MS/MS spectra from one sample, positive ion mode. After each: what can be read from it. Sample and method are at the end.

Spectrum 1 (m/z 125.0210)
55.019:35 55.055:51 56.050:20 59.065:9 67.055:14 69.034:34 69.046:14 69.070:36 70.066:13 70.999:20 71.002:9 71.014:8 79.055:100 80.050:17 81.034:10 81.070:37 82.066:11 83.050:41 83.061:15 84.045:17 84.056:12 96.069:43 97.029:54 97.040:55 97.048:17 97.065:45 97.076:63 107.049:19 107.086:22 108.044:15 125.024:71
Low-mass fragments fit 71.014 C3H3O2+, 69.034 C4H5O+, 55.019 C3H3O+. Elutes at 0.3 min.

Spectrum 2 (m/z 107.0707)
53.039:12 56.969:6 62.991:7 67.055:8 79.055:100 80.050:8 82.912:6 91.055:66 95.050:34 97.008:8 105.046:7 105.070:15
Composition C4H11O3+; not identified further. A better scan would help confirm this. Elutes at 0.4 min.

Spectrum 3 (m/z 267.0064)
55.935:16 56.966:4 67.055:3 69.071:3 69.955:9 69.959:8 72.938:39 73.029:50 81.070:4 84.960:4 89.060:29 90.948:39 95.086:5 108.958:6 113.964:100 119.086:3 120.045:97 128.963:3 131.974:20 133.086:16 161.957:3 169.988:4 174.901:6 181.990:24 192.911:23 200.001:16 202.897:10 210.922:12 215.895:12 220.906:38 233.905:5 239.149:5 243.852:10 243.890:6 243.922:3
Probably not a sample metabolite as such: iron adduct ion, FeC6H14N3O3Cl+. Confidence 0.70. Elutes at 0.8 min.

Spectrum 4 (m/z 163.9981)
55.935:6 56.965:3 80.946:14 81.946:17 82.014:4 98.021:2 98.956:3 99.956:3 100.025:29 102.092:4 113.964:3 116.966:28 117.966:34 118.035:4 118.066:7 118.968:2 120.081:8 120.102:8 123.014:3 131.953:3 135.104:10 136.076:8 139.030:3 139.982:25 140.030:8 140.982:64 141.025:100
Likely inorganic or metal-containing ion. Confidence 0.80. Elutes at 3.0 min.

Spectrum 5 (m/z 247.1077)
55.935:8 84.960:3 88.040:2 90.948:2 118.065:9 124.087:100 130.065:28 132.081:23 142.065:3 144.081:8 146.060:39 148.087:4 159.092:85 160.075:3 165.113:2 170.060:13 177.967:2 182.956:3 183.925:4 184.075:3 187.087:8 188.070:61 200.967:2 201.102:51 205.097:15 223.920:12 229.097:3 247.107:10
[M+H]+ of C13H14N2O3, probably N-Acetyltryptophan, CC(=O)NC(Cc1c[nH]c2ccccc12)C(=O)O. Class: Carboxylic acids and derivatives. Confidence 0.85. Elutes at 3.5 min.
Fragment ions: 118.065 C8H8N+ from *c1c[nH]c2ccccc12 | 130.065 C9H8N+ indolylmethyl (quinolinium) | 132.081 C9H10N+ from *Cc1c[nH]c2ccccc12 | 144.081 C10H10N+ | 146.060 C9H8NO+ | 159.092 C10H11N2+ tryptophan immonium | 170.060 C11H8NO+ | 187.087 C11H11N2O+ | 188.070 C11H10NO2+ from *C(Cc1c[nH]c2ccccc12)C(=O)O | 201.102 C12H13N2O+ | 205.097 C11H13N2O2+ | 247.107 C13H15N2O3+ (precursor)
Ranked candidates for C13H14N2O3 [M+H]+: N-Acetyltryptophan, CC(=O)NC(Cc1c[nH]c2ccccc12)C(=O)O: 85% | not listed: 15%

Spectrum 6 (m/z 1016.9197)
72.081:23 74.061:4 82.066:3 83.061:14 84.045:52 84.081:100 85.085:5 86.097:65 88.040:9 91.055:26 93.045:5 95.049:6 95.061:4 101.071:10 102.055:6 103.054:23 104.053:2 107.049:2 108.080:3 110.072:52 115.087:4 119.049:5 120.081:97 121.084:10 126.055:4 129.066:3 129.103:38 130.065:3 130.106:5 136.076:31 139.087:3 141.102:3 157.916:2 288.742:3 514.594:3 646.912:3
Low-mass fragments fit 129.103 C6H13N2O+, 120.081 C8H10N+, 110.072 C5H8N3+, 103.054 C8H7+, 102.055 C4H8NO2+, 101.071 C4H9N2O+, 95.049 C6H7O+, 93.045 C5H5N2+, 91.055 C7H7+, 88.040 C3H6NO2+, 86.097 C5H12N+, 84.081 C5H10N+, 84.045 C4H6NO+, 83.061 C4H7N2+, 72.081 C4H10N+. Commonly read as 120.081 (phenylalanine immonium), 110.072 (histidine immonium), 91.055 (benzyl or tropylium), though other structures fit. Elutes at 4.6 min.

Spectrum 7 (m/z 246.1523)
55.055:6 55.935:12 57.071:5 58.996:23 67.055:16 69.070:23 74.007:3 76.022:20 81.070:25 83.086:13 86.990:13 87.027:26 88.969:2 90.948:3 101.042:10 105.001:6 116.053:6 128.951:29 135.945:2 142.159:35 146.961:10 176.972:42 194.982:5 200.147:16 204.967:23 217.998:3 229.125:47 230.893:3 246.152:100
[M+H]+ of C12H23NO2S, probably 2-octyl-1,3-thiazolidine-4-carboxylic acid, CCCCCCCCC1NC(C(=O)O)CS1. Confidence 0.72. Elutes at 4.8 min.
Fragment ions: 55.055 C4H7+ | 57.071 C4H9+ from *CCCC | 58.996 C2H3S+ | 67.055 C5H7+ | 69.070 C5H9+ | 74.007 C2H4NS+ | 76.022 C2H6NS+ | 81.070 C6H9+ | 83.086 C6H11+ | 86.990 C3H3OS+ | 87.027 C4H7S+ | 88.969 C2HO2S+ | 101.042 C5H9S+ | 105.001 C3H5O2S+ | 116.053 C5H10NS+ | 142.159 C9H20N+ | 200.147 C11H22NS+ | 229.125 C12H21O2S+ | 246.152 C12H24NO2S+ (precursor)
Ranked candidates for C12H23NO2S [M+H]+: 2-octyl-1,3-thiazolidine-4-carboxylic acid, CCCCCCCCC1NC(C(=O)O)CS1: 72% | not listed: 28%

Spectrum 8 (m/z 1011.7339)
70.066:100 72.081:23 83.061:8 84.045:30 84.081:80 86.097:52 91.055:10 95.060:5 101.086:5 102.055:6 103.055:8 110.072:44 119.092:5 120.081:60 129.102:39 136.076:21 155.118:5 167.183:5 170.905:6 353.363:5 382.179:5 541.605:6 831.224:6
Low-mass fragments fit 129.102 C6H13N2O+, 120.081 C8H10N+, 110.072 C5H8N3+, 103.055 C8H7+, 102.055 C4H8NO2+, 91.055 C7H7+, 86.097 C5H12N+, 84.081 C5H10N+, 84.045 C4H6NO+, 83.061 C4H7N2+, 72.081 C4H10N+, 70.066 C4H8N+. Commonly read as 120.081 (phenylalanine immonium), 110.072 (histidine immonium), 86.097 (leucine or isoleucine immonium), though other structures fit. Elutes at 4.9 min.

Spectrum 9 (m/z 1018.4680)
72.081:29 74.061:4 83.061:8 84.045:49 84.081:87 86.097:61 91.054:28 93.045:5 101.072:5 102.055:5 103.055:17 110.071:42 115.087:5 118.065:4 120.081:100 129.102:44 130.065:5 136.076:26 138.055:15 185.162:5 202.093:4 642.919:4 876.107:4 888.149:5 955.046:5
Low-mass fragments fit 138.055 C7H8NO2+, 130.065 C9H8N+, 120.081 C8H10N+, 115.087 C5H11N2O+, 110.071 C5H8N3+, 103.055 C8H7+, 91.054 C7H7+, 86.097 C5H12N+, 84.081 C5H10N+, 84.045 C4H6NO+, 83.061 C4H7N2+, 72.081 C4H10N+. Commonly read as 120.081 (phenylalanine immonium), 110.071 (histidine immonium), 91.054 (benzyl or tropylium), though other structures fit. Elutes at 5.0 min.

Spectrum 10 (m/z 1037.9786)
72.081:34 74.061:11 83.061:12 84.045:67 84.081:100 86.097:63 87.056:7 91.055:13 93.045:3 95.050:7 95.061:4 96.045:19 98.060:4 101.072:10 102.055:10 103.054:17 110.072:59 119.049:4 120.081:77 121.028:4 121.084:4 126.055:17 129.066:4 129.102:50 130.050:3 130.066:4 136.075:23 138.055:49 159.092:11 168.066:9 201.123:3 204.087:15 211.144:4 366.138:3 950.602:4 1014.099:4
Low-mass fragments fit 159.092 C10H11N2+, 120.081 C8H10N+, 110.072 C5H8N3+, 103.054 C8H7+, 102.055 C4H8NO2+, 101.072 C4H9N2O+, 96.045 C5H6NO+, 95.050 C6H7O+, 91.055 C7H7+, 87.056 C3H7N2O+, 86.097 C5H12N+, 84.081 C5H10N+, 84.045 C4H6NO+, 83.061 C4H7N2+, 74.061 C3H8NO+, 72.081 C4H10N+. Commonly read as 120.081 (phenylalanine immonium), 110.072 (histidine immonium), 86.097 (leucine or isoleucine immonium), though other structures fit. Elutes at 5.3 min.

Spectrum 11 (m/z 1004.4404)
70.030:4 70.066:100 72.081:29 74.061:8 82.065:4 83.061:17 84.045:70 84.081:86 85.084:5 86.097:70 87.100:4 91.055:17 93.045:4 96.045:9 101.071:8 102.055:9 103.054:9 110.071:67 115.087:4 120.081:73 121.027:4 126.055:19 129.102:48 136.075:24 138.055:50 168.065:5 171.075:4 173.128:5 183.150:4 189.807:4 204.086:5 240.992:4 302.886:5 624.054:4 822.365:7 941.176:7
Low-mass fragments fit 126.055 C6H8NO2+, 120.081 C8H10N+, 110.071 C5H8N3+, 103.054 C8H7+, 102.055 C4H8NO2+, 101.071 C4H9N2O+, 96.045 C5H6NO+, 91.055 C7H7+, 86.097 C5H12N+, 84.081 C5H10N+, 84.045 C4H6NO+, 83.061 C4H7N2+, 74.061 C3H8NO+, 72.081 C4H10N+, 70.066 C4H8N+. Commonly read as 120.081 (phenylalanine immonium), 110.071 (histidine immonium), 91.055 (benzyl or tropylium), though other structures fit. Elutes at 5.5 min.

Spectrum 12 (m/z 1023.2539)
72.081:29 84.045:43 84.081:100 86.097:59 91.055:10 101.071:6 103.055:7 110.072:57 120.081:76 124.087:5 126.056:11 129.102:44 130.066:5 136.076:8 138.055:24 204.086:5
Low-mass fragments fit 138.055 C7H8NO2+, 130.066 C9H8N+, 126.056 C6H8NO2+, 124.087 C6H10N3+, 120.081 C8H10N+, 110.072 C5H8N3+, 103.055 C8H7+, 101.071 C4H9N2O+, 91.055 C7H7+, 86.097 C5H12N+, 84.081 C5H10N+, 84.045 C4H6NO+, 72.081 C4H10N+. Commonly read as 120.081 (phenylalanine immonium), 110.072 (histidine immonium), 86.097 (leucine or isoleucine immonium), though other structures fit. Elutes at 5.7 min.

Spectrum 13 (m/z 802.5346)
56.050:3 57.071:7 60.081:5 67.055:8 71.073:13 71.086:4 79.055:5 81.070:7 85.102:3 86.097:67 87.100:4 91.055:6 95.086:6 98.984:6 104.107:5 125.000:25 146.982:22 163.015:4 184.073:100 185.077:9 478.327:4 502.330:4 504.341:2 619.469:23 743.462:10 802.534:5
Likely formula C46H76NO8P ([M+H]+, ion C46H77NO8P+). Confidence 0.79. Elutes at 9.1 min.
Fragment ions: 57.071 C4H9+ | 60.081 C3H10N+ | 67.055 C5H7+ | 71.086 C5H11+ | 79.055 C6H7+ | 81.070 C6H9+ | 86.097 C5H12N+ | 91.055 C7H7+ | 95.086 C7H11+ | 98.984 H4O4P+ | 104.107 C5H14NO+ | 125.000 C2H6O4P+ | 184.073 C5H15NO4P+ | 619.469 C34H68O7P+ | 802.534 C46H77NO8P+ (precursor)

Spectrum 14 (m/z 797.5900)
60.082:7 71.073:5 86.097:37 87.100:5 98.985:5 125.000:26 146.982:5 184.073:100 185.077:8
Ion formula probably C45H83NO8P+. Elutes at 9.5 min.

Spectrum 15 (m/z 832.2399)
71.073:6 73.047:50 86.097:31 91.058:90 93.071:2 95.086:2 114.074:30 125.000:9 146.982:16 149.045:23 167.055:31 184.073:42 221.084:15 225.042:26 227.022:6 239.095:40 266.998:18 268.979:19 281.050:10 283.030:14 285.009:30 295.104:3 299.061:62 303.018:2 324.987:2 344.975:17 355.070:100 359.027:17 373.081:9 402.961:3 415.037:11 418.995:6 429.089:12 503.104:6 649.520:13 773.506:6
Likely siloxane background ion. Confidence 0.95. Elutes at 10.5 min.

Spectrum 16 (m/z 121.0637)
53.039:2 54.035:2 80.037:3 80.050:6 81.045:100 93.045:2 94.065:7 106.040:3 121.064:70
Low-mass fragments fit 81.045 C4H5N2+, 80.050 C5H6N+. Elutes at 10.5 min.

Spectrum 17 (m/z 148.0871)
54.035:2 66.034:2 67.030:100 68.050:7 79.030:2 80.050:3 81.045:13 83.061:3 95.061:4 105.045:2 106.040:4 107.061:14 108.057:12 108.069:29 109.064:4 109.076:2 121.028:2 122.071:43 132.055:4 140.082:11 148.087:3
Ion formula probably C8H10N3+. May be an in-source fragment. Confidence 0.61. Elutes at 11.8 min.
Fragment ions: 67.030 C3H3N2+ | 68.050 C4H6N+ | 81.045 C4H5N2+ | 106.040 C5H4N3+ | 107.061 C6H7N2+ | 108.057 C5H6N3+ | 108.069 C6H8N2+• | 122.071 C6H8N3+ | 132.055 C7H6N3+ | 148.087 C8H10N3+ (precursor)

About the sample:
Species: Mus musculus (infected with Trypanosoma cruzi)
Acquired on: Q Exactive
Treatment: vehicle
Extract: methanol (100%)
Method: polar C18, positive mode, Q Exactive
Material: blood plasma
Latitude and longitude as deposited: 35.19 N, 97.44 W
Health: acute Chagas disease
Title: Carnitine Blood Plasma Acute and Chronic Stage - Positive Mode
